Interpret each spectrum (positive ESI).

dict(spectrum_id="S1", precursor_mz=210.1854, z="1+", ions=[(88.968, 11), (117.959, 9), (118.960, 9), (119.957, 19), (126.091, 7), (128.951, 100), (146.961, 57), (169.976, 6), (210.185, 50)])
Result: Reads as inorganic or metal-containing ion. Eluted at 136 s.

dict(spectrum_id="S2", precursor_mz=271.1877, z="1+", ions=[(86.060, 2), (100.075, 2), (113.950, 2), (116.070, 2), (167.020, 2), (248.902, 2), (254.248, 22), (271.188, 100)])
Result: Unknown. Eluted at 140 s.

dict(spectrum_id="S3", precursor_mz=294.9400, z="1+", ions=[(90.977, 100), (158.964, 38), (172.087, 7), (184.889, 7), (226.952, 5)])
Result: Reads as inorganic or metal-containing ion. Eluted at 350 s.

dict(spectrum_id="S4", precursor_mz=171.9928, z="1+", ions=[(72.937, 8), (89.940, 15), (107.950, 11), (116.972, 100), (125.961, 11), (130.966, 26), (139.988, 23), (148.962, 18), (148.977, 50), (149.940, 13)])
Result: Reads as inorganic or metal-containing ion. Eluted at 359 s.

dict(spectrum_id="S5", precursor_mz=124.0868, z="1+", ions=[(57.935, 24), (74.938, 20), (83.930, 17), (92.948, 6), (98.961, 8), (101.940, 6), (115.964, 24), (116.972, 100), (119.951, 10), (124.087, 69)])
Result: Reads as inorganic or metal-containing ion. Eluted at 360 s.

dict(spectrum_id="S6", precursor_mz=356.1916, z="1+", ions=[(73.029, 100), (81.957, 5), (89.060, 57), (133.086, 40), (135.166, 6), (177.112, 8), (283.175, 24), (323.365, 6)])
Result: Likely formula C14H26O9 ([M+NH4]+, ion C14H30NO9+). Eluted at 602 s.
Structure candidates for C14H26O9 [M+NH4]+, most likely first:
  O=C(O)CCOCCOCCOCCOCCOCCC(=O)O: 0.34
  O=COCCOCCOCCOCCOCCOCCOC=O (in silico): 0.06
  other: 0.60
Annotated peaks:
  73.029: C3H5O2+
  89.060: C4H9O2+
  133.086: C6H13O3+
  177.112: C8H17O4+
  283.175: C12H27O7+

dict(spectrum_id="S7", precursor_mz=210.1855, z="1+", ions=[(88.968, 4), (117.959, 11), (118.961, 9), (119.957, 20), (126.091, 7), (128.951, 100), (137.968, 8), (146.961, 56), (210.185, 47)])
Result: Best ion formula, uncertain: C13H24NO+. Some main peaks are unassigned, so the spectrum may be mixed. Eluted at 617 s.

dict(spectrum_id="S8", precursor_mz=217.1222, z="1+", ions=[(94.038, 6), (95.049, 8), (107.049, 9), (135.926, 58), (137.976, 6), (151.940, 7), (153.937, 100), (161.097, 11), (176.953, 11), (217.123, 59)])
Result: Reads as inorganic or metal-containing ion. Eluted at 626 s.

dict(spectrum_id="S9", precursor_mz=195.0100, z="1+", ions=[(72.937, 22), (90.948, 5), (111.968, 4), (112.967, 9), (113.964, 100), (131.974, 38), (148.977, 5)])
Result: Reads as inorganic or metal-containing ion. Eluted at 628 s.

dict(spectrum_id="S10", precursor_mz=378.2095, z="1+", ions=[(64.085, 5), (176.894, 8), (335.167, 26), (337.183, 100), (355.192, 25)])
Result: Tentative formulas, best first: C21H32NO3S+ 0.46. Eluted at 636 s.

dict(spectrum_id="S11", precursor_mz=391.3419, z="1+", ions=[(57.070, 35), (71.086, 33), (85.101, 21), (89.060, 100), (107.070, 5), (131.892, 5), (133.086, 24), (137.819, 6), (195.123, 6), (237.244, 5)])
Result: Tentatively 2-[2-[2-(2-tetradecoxyethoxy)ethoxy]ethoxy]ethanol, CCCCCCCCCCCCCCOCCOCCOCCOCCO or a related isomer (C22H46O5, [M+H]+). Likely class: Organooxygen compounds. Eluted at 648 s.
Structure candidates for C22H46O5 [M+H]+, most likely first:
  2-[2-[2-(2-tetradecoxyethoxy)ethoxy]ethoxy]ethanol, CCCCCCCCCCCCCCOCCOCCOCCOCCO: 0.40
  other: 0.60
Annotated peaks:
  57.070: C4H9+
  71.086: C5H11+
  85.101: C6H13+
  107.070: C4H11O3+
  195.123: C8H19O5+

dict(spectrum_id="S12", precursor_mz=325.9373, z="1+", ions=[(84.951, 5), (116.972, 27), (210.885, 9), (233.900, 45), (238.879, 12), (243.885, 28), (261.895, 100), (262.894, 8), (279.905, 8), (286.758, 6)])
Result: Reads as inorganic or metal-containing ion. Eluted at 690 s.

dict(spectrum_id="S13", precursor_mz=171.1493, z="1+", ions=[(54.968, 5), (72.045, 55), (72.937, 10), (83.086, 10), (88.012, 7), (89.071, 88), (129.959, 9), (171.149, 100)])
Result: Likely formula C9H18N2O ([M+H]+, ion C9H19N2O+). Eluted at 762 s.
Structure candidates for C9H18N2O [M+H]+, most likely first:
  3-Cyclohexyl-1,1-dimethylurea, CN(C)C(=O)NC1CCCCC1: 0.14
  other: 0.86
Annotated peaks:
  72.045: C3H6NO+
  83.086: C6H11+
  89.071: C3H9N2O+
  171.149: C9H19N2O+ precursor

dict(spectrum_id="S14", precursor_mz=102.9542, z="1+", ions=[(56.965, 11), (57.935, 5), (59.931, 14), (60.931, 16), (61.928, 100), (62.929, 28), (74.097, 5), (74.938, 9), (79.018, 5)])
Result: Reads as inorganic or metal-containing ion. Eluted at 837 s.

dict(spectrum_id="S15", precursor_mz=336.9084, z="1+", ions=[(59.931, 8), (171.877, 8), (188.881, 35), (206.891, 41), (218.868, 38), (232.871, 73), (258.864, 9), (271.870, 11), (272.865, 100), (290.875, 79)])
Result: Reads as inorganic or metal-containing ion. Eluted at 837 s.

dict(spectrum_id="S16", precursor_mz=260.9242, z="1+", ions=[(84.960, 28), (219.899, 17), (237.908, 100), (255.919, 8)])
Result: Reads as inorganic or metal-containing ion. Eluted at 854 s.

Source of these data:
Acquired on: Q Exactive
Method: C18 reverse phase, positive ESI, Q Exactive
Run type: blank
Title: ABX 3D Mouse Plates 17-21
Keywords: Antibiotics, mouse models
